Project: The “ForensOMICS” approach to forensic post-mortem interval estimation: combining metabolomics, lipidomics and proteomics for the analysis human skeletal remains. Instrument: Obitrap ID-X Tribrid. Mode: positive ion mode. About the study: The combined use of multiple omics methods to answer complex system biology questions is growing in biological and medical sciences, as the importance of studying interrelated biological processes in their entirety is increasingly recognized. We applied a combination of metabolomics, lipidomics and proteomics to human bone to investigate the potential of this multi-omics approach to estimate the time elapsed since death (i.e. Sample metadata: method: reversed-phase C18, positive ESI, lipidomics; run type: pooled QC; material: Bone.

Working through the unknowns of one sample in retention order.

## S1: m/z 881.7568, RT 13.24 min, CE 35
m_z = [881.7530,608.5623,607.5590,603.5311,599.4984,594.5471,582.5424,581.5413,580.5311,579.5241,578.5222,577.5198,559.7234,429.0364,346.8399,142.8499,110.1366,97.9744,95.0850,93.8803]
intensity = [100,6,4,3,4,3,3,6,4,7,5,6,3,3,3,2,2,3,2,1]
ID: Best ion formula, uncertain: C57H101O6+. A better scan would help confirm this. The spectrum may be mixed.

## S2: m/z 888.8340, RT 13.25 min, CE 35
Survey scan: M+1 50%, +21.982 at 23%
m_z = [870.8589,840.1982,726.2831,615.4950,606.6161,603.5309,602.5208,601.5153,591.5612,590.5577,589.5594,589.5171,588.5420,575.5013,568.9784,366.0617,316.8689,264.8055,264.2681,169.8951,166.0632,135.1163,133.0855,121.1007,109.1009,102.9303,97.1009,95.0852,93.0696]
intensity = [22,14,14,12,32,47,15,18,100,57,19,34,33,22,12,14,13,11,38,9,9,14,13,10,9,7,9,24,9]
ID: Best ion formula, uncertain: C57H110NO5+. A better scan would help confirm this.

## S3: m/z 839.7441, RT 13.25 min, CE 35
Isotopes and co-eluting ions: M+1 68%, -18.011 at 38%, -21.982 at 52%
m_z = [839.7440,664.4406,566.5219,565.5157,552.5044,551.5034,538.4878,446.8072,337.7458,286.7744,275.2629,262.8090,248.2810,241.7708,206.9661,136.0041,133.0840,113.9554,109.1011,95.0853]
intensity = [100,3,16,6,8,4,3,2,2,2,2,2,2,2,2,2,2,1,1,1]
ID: The ion is C53H100NaO5+. This ion alone may not settle the call.

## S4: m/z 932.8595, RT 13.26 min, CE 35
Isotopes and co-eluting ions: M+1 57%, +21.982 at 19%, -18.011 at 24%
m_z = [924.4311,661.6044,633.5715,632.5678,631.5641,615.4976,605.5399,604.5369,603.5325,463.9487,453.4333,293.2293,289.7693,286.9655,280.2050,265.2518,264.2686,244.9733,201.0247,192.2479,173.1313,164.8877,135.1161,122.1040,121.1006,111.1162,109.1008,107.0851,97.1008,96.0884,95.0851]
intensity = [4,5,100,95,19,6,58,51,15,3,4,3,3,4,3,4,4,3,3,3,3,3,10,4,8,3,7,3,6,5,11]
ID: The ion is C59H114NO6+.

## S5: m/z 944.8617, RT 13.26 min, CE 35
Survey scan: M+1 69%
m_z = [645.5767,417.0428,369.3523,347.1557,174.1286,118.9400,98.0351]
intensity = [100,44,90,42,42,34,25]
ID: Best ion formula, uncertain: C60H114NO6+. A better scan would help confirm this.

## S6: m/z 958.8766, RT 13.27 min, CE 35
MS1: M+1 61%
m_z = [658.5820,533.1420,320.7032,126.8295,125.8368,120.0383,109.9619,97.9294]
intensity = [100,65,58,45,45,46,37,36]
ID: Best ion formula, uncertain: C61H116NO6+. Some main peaks are unassigned, so the spectrum may be mixed.

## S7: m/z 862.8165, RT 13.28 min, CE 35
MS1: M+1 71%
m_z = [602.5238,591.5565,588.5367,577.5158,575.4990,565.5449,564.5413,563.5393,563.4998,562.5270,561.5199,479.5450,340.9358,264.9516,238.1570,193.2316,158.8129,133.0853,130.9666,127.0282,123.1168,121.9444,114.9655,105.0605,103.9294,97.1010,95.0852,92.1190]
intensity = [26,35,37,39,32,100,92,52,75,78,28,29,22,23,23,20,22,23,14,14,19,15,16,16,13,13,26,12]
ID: Best ion formula, uncertain: C55H108NO5+. A better scan would help confirm this.

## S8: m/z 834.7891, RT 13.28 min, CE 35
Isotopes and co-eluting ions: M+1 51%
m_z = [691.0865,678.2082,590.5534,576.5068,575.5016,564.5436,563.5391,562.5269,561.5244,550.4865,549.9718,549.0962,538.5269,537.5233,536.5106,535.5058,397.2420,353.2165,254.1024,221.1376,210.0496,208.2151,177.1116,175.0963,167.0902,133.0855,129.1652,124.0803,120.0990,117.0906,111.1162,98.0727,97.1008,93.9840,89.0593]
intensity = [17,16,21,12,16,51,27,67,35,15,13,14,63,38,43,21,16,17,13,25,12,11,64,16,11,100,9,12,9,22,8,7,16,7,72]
ion = ["","","","","","","C37H71O3+","","C37H69O3+","","","","","C35H69O3+","","C35H67O3+","","","","","","","","C8H15O4+","C6H15O5+","","","","","C6H13O2+","C8H15+","","C7H13+","",""]
ID: Best ion formula, uncertain: C53H104NO5+.

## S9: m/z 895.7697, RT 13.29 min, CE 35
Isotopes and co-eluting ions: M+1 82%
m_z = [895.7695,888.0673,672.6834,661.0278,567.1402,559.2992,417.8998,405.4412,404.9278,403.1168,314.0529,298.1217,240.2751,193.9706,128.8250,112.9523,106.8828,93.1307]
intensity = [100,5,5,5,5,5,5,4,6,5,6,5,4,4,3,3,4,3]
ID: Best ion formula, uncertain: C58H103O6+. A better scan would help confirm this.

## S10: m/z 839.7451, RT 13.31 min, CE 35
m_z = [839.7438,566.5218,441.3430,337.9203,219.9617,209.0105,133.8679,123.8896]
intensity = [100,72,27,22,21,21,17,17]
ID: Best ion formula, uncertain: C53H100NaO5+. This ion alone may not settle the call.

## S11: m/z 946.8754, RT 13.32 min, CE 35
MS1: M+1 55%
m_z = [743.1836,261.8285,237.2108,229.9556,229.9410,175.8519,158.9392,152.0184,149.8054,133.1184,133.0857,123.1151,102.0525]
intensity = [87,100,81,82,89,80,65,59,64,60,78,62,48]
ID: Best ion formula, uncertain: C60H116NO6+. A better scan would help confirm this. Some main peaks are unassigned, so the spectrum may be mixed.

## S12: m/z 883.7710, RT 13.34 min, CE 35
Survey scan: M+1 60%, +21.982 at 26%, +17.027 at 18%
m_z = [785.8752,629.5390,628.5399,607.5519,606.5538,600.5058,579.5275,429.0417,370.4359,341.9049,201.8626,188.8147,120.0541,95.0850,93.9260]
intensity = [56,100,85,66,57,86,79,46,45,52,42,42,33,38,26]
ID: The ion is C55H104NaO6+. This ion alone may not settle the call. Some main peaks are unassigned, so the spectrum may be mixed.

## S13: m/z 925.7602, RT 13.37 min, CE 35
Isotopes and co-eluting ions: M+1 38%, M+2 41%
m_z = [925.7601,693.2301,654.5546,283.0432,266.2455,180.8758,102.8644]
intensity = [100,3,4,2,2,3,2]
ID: The ion is C57H106KO6+. This ion alone may not settle the call.

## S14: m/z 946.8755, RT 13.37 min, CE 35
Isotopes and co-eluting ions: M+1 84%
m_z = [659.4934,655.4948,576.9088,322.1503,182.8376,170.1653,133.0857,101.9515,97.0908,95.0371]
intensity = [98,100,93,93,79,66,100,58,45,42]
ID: Best ion formula, uncertain: C60H116NO6+. A better scan would help confirm this. Some main peaks are unassigned, so the spectrum may be mixed.

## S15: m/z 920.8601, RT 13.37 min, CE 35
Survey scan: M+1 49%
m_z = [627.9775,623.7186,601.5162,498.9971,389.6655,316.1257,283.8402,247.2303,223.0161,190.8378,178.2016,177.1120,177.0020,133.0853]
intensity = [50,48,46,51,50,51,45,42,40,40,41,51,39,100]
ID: Best ion formula, uncertain: C58H114NO6+.

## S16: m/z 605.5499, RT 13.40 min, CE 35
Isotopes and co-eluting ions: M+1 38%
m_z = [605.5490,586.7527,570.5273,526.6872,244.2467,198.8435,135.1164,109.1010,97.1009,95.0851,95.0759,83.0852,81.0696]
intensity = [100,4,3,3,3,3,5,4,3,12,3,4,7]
ion = ["C39H73O4+ (precursor)","","","","","","C10H15+","C8H13+","C7H13+","C7H11+","","C6H11+","C6H9+"]
ID: Best ion formula, uncertain: C39H73O4+. Class: Glycerolipids. Estimated probability 0.80.
